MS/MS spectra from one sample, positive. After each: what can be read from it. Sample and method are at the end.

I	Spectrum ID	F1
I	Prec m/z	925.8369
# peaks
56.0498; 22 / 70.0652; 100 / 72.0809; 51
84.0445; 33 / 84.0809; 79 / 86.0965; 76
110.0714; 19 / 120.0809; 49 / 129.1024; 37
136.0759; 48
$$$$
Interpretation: By mass alone: 120.0809 C8H10N+, 86.0965 C5H12N+, 84.0809 C5H10N+, 84.0445 C4H6NO+, 72.0809 C4H10N+, 70.0652 C4H8N+, 56.0498 C3H6N+. Commonly read as 120.0809 (phenylalanine immonium), 86.0965 (leucine or isoleucine immonium), 84.0809 (lysine or pipecolate immonium), though other structures fit. RT = 4.9 min

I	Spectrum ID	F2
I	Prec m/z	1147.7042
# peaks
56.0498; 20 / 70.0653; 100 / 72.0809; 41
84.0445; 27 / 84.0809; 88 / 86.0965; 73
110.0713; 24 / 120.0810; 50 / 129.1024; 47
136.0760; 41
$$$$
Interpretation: By mass alone: 136.0760 C8H10NO+, 120.0810 C8H10N+, 110.0713 C5H8N3+, 86.0965 C5H12N+, 84.0809 C5H10N+, 84.0445 C4H6NO+, 72.0809 C4H10N+, 70.0653 C4H8N+, 56.0498 C3H6N+. Commonly read as 136.0760 (tyrosine immonium), 120.0810 (phenylalanine immonium), 110.0713 (histidine immonium), though other structures fit. RT = 4.9 min

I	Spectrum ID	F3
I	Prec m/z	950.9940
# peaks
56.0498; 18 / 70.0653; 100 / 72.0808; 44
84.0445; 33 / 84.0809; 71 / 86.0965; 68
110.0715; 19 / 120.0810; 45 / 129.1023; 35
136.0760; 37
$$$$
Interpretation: By mass alone: 136.0760 C8H10NO+, 120.0810 C8H10N+, 86.0965 C5H12N+, 84.0809 C5H10N+, 84.0445 C4H6NO+, 72.0808 C4H10N+, 70.0653 C4H8N+, 56.0498 C3H6N+. Commonly read as 136.0760 (tyrosine immonium), 120.0810 (phenylalanine immonium), 86.0965 (leucine or isoleucine immonium), though other structures fit. RT = 4.9 min

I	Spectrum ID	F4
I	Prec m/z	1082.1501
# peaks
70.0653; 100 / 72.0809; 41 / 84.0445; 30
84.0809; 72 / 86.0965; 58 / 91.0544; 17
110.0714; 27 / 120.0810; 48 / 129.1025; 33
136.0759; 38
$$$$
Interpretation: By mass alone: 136.0759 C8H10NO+, 120.0810 C8H10N+, 91.0544 C7H7+, 86.0965 C5H12N+, 84.0809 C5H10N+, 84.0445 C4H6NO+, 72.0809 C4H10N+, 70.0653 C4H8N+. Commonly read as 136.0759 (tyrosine immonium), 120.0810 (phenylalanine immonium), 91.0544 (benzyl or tropylium), though other structures fit. RT = 4.9 min

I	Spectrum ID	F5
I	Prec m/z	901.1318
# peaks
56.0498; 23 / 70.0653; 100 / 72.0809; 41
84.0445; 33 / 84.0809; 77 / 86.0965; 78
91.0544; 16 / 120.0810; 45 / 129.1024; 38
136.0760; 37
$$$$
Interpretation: By mass alone: 136.0760 C8H10NO+, 120.0810 C8H10N+, 91.0544 C7H7+, 86.0965 C5H12N+, 84.0809 C5H10N+, 84.0445 C4H6NO+, 72.0809 C4H10N+, 70.0653 C4H8N+, 56.0498 C3H6N+. Commonly read as 136.0760 (tyrosine immonium), 120.0810 (phenylalanine immonium), 91.0544 (benzyl or tropylium), though other structures fit. RT = 5.0 min

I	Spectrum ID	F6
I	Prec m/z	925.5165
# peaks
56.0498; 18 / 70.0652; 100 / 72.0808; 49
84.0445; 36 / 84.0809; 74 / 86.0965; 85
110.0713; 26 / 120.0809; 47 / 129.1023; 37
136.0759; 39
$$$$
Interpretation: By mass alone: 120.0809 C8H10N+, 86.0965 C5H12N+, 84.0809 C5H10N+, 84.0445 C4H6NO+, 72.0808 C4H10N+, 70.0652 C4H8N+, 56.0498 C3H6N+. Commonly read as 120.0809 (phenylalanine immonium), 86.0965 (leucine or isoleucine immonium), 84.0809 (lysine or pipecolate immonium), though other structures fit. RT = 5.0 min

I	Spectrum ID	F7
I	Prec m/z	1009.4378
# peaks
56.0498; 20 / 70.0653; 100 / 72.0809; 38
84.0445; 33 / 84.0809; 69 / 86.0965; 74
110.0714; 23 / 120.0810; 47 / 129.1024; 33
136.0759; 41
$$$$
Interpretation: By mass alone: 120.0810 C8H10N+, 86.0965 C5H12N+, 84.0809 C5H10N+, 84.0445 C4H6NO+, 72.0809 C4H10N+, 70.0653 C4H8N+, 56.0498 C3H6N+. Commonly read as 120.0810 (phenylalanine immonium), 86.0965 (leucine or isoleucine immonium), 84.0809 (lysine or pipecolate immonium), though other structures fit. RT = 5.0 min

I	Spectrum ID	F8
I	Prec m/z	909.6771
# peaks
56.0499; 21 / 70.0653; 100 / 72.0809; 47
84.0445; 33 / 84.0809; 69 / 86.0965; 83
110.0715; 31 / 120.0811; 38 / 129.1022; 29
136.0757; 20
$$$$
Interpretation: By mass alone: 120.0811 C8H10N+, 86.0965 C5H12N+, 84.0809 C5H10N+, 84.0445 C4H6NO+, 72.0809 C4H10N+, 70.0653 C4H8N+, 56.0499 C3H6N+. Commonly read as 120.0811 (phenylalanine immonium), 86.0965 (leucine or isoleucine immonium), 84.0809 (lysine or pipecolate immonium), though other structures fit. RT = 5.0 min

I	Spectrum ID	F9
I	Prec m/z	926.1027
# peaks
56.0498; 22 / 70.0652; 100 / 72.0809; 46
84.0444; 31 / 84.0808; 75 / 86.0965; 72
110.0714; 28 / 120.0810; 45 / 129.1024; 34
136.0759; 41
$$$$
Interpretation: By mass alone: 120.0810 C8H10N+, 86.0965 C5H12N+, 84.0808 C5H10N+, 84.0444 C4H6NO+, 72.0809 C4H10N+, 70.0652 C4H8N+, 56.0498 C3H6N+. Commonly read as 120.0810 (phenylalanine immonium), 86.0965 (leucine or isoleucine immonium), 84.0808 (lysine or pipecolate immonium), though other structures fit. RT = 5.0 min

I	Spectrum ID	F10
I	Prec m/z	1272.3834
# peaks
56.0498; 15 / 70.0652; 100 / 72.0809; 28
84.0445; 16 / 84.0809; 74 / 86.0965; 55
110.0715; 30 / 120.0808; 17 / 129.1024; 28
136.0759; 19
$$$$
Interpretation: By mass alone: 120.0808 C8H10N+, 86.0965 C5H12N+, 84.0809 C5H10N+, 84.0445 C4H6NO+, 72.0809 C4H10N+, 70.0652 C4H8N+, 56.0498 C3H6N+. Commonly read as 120.0808 (phenylalanine immonium), 86.0965 (leucine or isoleucine immonium), 84.0809 (lysine or pipecolate immonium), though other structures fit. RT = 5.0 min

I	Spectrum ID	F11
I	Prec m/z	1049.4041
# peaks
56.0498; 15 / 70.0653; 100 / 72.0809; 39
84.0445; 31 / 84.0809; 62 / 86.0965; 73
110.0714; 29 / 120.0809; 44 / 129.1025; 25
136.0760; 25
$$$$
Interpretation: By mass alone: 136.0760 C8H10NO+, 129.1025 C6H13N2O+, 120.0809 C8H10N+, 86.0965 C5H12N+, 84.0809 C5H10N+, 84.0445 C4H6NO+, 72.0809 C4H10N+, 70.0653 C4H8N+, 56.0498 C3H6N+. Commonly read as 136.0760 (tyrosine immonium), 120.0809 (phenylalanine immonium), 86.0965 (leucine or isoleucine immonium), though other structures fit. RT = 5.1 min

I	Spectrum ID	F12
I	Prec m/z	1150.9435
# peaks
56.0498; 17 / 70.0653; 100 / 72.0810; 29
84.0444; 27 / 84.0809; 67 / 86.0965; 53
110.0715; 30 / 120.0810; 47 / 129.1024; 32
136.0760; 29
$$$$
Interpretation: By mass alone: 136.0760 C8H10NO+, 120.0810 C8H10N+, 86.0965 C5H12N+, 84.0809 C5H10N+, 84.0444 C4H6NO+, 72.0810 C4H10N+, 70.0653 C4H8N+, 56.0498 C3H6N+. Commonly read as 136.0760 (tyrosine immonium), 120.0810 (phenylalanine immonium), 86.0965 (leucine or isoleucine immonium), though other structures fit. RT = 5.1 min

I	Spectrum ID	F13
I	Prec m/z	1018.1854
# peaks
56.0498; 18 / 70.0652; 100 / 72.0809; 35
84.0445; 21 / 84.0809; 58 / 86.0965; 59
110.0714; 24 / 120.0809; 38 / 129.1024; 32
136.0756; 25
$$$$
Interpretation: By mass alone: 120.0809 C8H10N+, 86.0965 C5H12N+, 84.0809 C5H10N+, 84.0445 C4H6NO+, 72.0809 C4H10N+, 70.0652 C4H8N+, 56.0498 C3H6N+. Commonly read as 120.0809 (phenylalanine immonium), 86.0965 (leucine or isoleucine immonium), 84.0809 (lysine or pipecolate immonium), though other structures fit. RT = 5.1 min

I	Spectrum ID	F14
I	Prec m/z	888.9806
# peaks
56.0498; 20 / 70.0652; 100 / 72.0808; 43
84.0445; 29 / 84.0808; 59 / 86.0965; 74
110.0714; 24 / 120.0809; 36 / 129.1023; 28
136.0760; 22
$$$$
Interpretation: By mass alone: 136.0760 C8H10NO+, 120.0809 C8H10N+, 86.0965 C5H12N+, 84.0808 C5H10N+, 84.0445 C4H6NO+, 72.0808 C4H10N+, 70.0652 C4H8N+, 56.0498 C3H6N+. Commonly read as 136.0760 (tyrosine immonium), 120.0809 (phenylalanine immonium), 86.0965 (leucine or isoleucine immonium), though other structures fit. RT = 5.1 min

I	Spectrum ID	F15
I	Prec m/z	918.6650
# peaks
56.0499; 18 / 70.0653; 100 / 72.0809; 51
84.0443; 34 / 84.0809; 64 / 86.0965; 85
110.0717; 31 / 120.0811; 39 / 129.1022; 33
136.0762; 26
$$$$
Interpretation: By mass alone: 136.0762 C8H10NO+, 120.0811 C8H10N+, 86.0965 C5H12N+, 84.0809 C5H10N+, 84.0443 C4H6NO+, 72.0809 C4H10N+, 70.0653 C4H8N+, 56.0499 C3H6N+. Commonly read as 136.0762 (tyrosine immonium), 120.0811 (phenylalanine immonium), 86.0965 (leucine or isoleucine immonium), though other structures fit. RT = 5.1 min

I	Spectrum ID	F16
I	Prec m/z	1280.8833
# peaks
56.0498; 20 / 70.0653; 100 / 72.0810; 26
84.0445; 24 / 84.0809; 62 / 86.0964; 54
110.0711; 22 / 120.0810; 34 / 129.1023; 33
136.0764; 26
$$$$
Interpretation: By mass alone: 136.0764 C8H10NO+, 120.0810 C8H10N+, 110.0711 C5H8N3+, 86.0964 C5H12N+, 84.0809 C5H10N+, 84.0445 C4H6NO+, 72.0810 C4H10N+, 70.0653 C4H8N+, 56.0498 C3H6N+. Commonly read as 136.0764 (tyrosine immonium), 120.0810 (phenylalanine immonium), 110.0711 (histidine immonium), though other structures fit. RT = 5.1 min

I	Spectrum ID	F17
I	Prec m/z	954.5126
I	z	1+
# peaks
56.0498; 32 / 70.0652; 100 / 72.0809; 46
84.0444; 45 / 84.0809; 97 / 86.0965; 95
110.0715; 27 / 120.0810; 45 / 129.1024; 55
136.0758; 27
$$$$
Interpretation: By mass alone: 120.0810 C8H10N+, 86.0965 C5H12N+, 84.0809 C5H10N+, 84.0444 C4H6NO+, 72.0809 C4H10N+, 70.0652 C4H8N+, 56.0498 C3H6N+. Commonly read as 120.0810 (phenylalanine immonium), 86.0965 (leucine or isoleucine immonium), 84.0809 (lysine or pipecolate immonium), though other structures fit. RT = 5.1 min

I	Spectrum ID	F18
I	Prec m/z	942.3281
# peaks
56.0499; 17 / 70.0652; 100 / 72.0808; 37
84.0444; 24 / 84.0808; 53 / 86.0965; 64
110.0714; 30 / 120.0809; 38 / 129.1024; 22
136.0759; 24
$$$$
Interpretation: By mass alone: 120.0809 C8H10N+, 86.0965 C5H12N+, 84.0808 C5H10N+, 84.0444 C4H6NO+, 72.0808 C4H10N+, 70.0652 C4H8N+, 56.0499 C3H6N+. Commonly read as 120.0809 (phenylalanine immonium), 86.0965 (leucine or isoleucine immonium), 84.0808 (lysine or pipecolate immonium), though other structures fit. RT = 5.1 min

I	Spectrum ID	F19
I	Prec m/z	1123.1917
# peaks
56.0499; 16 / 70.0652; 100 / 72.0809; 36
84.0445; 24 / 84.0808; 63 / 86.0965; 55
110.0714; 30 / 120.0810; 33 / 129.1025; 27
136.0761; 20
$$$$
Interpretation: By mass alone: 136.0761 C8H10NO+, 129.1025 C6H13N2O+, 120.0810 C8H10N+, 86.0965 C5H12N+, 84.0808 C5H10N+, 84.0445 C4H6NO+, 72.0809 C4H10N+, 70.0652 C4H8N+, 56.0499 C3H6N+. Commonly read as 136.0761 (tyrosine immonium), 120.0810 (phenylalanine immonium), 86.0965 (leucine or isoleucine immonium), though other structures fit. RT = 5.1 min

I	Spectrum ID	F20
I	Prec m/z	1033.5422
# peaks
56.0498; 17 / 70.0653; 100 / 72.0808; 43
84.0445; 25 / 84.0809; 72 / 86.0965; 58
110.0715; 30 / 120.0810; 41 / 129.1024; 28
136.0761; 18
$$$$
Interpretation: By mass alone: 136.0761 C8H10NO+, 120.0810 C8H10N+, 86.0965 C5H12N+, 84.0809 C5H10N+, 84.0445 C4H6NO+, 72.0808 C4H10N+, 70.0653 C4H8N+, 56.0498 C3H6N+. Commonly read as 136.0761 (tyrosine immonium), 120.0810 (phenylalanine immonium), 86.0965 (leucine or isoleucine immonium), though other structures fit. RT = 5.1 min

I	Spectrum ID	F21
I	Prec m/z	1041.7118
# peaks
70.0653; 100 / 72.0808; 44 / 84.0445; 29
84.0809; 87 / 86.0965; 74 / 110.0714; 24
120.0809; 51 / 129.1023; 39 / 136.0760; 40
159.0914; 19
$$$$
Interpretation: By mass alone: 159.0914 C10H11N2+, 136.0760 C8H10NO+, 120.0809 C8H10N+, 86.0965 C5H12N+, 84.0809 C5H10N+, 84.0445 C4H6NO+, 72.0808 C4H10N+, 70.0653 C4H8N+. Commonly read as 159.0914 (tryptophan immonium), 136.0760 (tyrosine immonium), 120.0809 (phenylalanine immonium), though other structures fit. RT = 5.1 min

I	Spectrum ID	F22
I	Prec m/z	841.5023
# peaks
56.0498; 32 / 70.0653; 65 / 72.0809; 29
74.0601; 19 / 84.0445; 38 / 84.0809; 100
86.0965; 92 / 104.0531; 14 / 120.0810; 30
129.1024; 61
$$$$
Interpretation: By mass alone: 120.0810 C8H10N+, 86.0965 C5H12N+, 84.0809 C5H10N+, 84.0445 C4H6NO+, 74.0601 C3H8NO+, 72.0809 C4H10N+, 70.0653 C4H8N+, 56.0498 C3H6N+. Commonly read as 120.0810 (phenylalanine immonium), 86.0965 (leucine or isoleucine immonium), 84.0809 (lysine or pipecolate immonium), though other structures fit. RT = 5.1 min

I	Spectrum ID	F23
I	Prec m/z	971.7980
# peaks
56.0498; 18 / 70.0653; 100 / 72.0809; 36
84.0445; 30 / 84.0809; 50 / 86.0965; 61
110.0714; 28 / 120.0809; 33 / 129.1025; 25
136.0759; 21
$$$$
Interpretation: By mass alone: 129.1025 C6H13N2O+, 120.0809 C8H10N+, 86.0965 C5H12N+, 84.0809 C5H10N+, 84.0445 C4H6NO+, 72.0809 C4H10N+, 70.0653 C4H8N+, 56.0498 C3H6N+. Commonly read as 120.0809 (phenylalanine immonium), 86.0965 (leucine or isoleucine immonium), 84.0809 (lysine or pipecolate immonium), though other structures fit. RT = 5.1 min

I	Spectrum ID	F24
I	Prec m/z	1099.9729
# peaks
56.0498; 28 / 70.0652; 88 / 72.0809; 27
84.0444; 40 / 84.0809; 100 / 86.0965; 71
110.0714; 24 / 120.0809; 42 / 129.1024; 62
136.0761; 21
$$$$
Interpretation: By mass alone: 136.0761 C8H10NO+, 120.0809 C8H10N+, 86.0965 C5H12N+, 84.0809 C5H10N+, 84.0444 C4H6NO+, 72.0809 C4H10N+, 70.0652 C4H8N+, 56.0498 C3H6N+. Commonly read as 136.0761 (tyrosine immonium), 120.0809 (phenylalanine immonium), 86.0965 (leucine or isoleucine immonium), though other structures fit. RT = 5.1 min

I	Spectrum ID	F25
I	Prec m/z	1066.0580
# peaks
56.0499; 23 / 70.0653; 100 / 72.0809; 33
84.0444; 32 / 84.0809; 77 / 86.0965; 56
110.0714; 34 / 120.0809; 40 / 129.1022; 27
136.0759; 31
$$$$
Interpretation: By mass alone: 120.0809 C8H10N+, 86.0965 C5H12N+, 84.0809 C5H10N+, 84.0444 C4H6NO+, 72.0809 C4H10N+, 70.0653 C4H8N+, 56.0499 C3H6N+. Commonly read as 120.0809 (phenylalanine immonium), 86.0965 (leucine or isoleucine immonium), 84.0809 (lysine or pipecolate immonium), though other structures fit. RT = 5.2 min

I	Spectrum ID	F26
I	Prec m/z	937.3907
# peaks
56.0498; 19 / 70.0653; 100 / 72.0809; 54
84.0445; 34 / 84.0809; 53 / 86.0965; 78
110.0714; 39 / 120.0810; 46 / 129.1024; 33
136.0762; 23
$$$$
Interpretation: By mass alone: 136.0762 C8H10NO+, 120.0810 C8H10N+, 86.0965 C5H12N+, 84.0809 C5H10N+, 84.0445 C4H6NO+, 72.0809 C4H10N+, 70.0653 C4H8N+, 56.0498 C3H6N+. Commonly read as 136.0762 (tyrosine immonium), 120.0810 (phenylalanine immonium), 86.0965 (leucine or isoleucine immonium), though other structures fit. RT = 5.2 min

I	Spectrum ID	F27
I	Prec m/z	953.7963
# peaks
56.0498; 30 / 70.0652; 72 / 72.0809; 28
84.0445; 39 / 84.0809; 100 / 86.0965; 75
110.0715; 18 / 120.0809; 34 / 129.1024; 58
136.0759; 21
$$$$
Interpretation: By mass alone: 120.0809 C8H10N+, 86.0965 C5H12N+, 84.0809 C5H10N+, 84.0445 C4H6NO+, 72.0809 C4H10N+, 70.0652 C4H8N+, 56.0498 C3H6N+. Commonly read as 120.0809 (phenylalanine immonium), 86.0965 (leucine or isoleucine immonium), 84.0809 (lysine or pipecolate immonium), though other structures fit. RT = 5.2 min

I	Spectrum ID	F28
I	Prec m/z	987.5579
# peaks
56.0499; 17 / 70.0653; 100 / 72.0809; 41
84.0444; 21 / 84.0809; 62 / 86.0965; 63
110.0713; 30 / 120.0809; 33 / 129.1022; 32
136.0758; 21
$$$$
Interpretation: By mass alone: 120.0809 C8H10N+, 110.0713 C5H8N3+, 86.0965 C5H12N+, 84.0809 C5H10N+, 84.0444 C4H6NO+, 72.0809 C4H10N+, 70.0653 C4H8N+, 56.0499 C3H6N+. Commonly read as 120.0809 (phenylalanine immonium), 110.0713 (histidine immonium), 86.0965 (leucine or isoleucine immonium), though other structures fit. RT = 5.2 min

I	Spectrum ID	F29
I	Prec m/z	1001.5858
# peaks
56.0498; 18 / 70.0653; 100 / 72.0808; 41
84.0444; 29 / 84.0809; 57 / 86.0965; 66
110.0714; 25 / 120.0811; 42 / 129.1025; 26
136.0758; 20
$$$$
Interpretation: By mass alone: 120.0811 C8H10N+, 86.0965 C5H12N+, 84.0809 C5H10N+, 84.0444 C4H6NO+, 72.0808 C4H10N+, 70.0653 C4H8N+, 56.0498 C3H6N+. Commonly read as 120.0811 (phenylalanine immonium), 86.0965 (leucine or isoleucine immonium), 84.0809 (lysine or pipecolate immonium), though other structures fit. RT = 5.2 min

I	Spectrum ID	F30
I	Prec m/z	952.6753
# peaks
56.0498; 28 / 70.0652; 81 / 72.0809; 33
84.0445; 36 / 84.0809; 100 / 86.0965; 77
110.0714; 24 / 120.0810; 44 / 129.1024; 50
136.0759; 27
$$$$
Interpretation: By mass alone: 120.0810 C8H10N+, 86.0965 C5H12N+, 84.0809 C5H10N+, 84.0445 C4H6NO+, 72.0809 C4H10N+, 70.0652 C4H8N+, 56.0498 C3H6N+. Commonly read as 120.0810 (phenylalanine immonium), 86.0965 (leucine or isoleucine immonium), 84.0809 (lysine or pipecolate immonium), though other structures fit. RT = 5.2 min

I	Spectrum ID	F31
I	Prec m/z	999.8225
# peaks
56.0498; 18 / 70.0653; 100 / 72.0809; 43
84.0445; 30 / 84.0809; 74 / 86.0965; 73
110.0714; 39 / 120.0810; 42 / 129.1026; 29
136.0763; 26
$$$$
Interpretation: By mass alone: 136.0763 C8H10NO+, 129.1026 C6H13N2O+, 120.0810 C8H10N+, 86.0965 C5H12N+, 84.0809 C5H10N+, 84.0445 C4H6NO+, 72.0809 C4H10N+, 70.0653 C4H8N+, 56.0498 C3H6N+. Commonly read as 136.0763 (tyrosine immonium), 120.0810 (phenylalanine immonium), 86.0965 (leucine or isoleucine immonium), though other structures fit. RT = 5.2 min

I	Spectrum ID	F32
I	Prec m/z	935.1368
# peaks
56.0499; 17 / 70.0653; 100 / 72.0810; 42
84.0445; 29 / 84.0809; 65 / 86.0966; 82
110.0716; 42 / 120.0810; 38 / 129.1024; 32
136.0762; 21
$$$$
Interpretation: By mass alone: 136.0762 C8H10NO+, 120.0810 C8H10N+, 86.0966 C5H12N+, 84.0809 C5H10N+, 84.0445 C4H6NO+, 72.0810 C4H10N+, 70.0653 C4H8N+, 56.0499 C3H6N+. Commonly read as 136.0762 (tyrosine immonium), 120.0810 (phenylalanine immonium), 86.0966 (leucine or isoleucine immonium), though other structures fit. RT = 5.2 min

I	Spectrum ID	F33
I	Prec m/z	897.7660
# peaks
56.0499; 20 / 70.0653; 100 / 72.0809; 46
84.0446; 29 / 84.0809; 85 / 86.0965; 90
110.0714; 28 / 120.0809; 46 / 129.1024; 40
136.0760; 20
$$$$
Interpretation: By mass alone: 136.0760 C8H10NO+, 120.0809 C8H10N+, 86.0965 C5H12N+, 84.0809 C5H10N+, 84.0446 C4H6NO+, 72.0809 C4H10N+, 70.0653 C4H8N+, 56.0499 C3H6N+. Commonly read as 136.0760 (tyrosine immonium), 120.0809 (phenylalanine immonium), 86.0965 (leucine or isoleucine immonium), though other structures fit. RT = 5.2 min

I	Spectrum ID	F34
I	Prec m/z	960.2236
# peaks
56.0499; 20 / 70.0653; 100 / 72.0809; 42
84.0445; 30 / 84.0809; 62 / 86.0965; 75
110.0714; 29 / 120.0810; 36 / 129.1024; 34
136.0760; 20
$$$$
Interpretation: By mass alone: 136.0760 C8H10NO+, 120.0810 C8H10N+, 86.0965 C5H12N+, 84.0809 C5H10N+, 84.0445 C4H6NO+, 72.0809 C4H10N+, 70.0653 C4H8N+, 56.0499 C3H6N+. Commonly read as 136.0760 (tyrosine immonium), 120.0810 (phenylalanine immonium), 86.0965 (leucine or isoleucine immonium), though other structures fit. RT = 5.3 min

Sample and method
Species: Mus musculus
MS platform: Q Exactive
Strain: C57BL/6J
Method: Q Exactive
Material: feces
Study: Hyperglycemic Gut Antibiotic Resilience
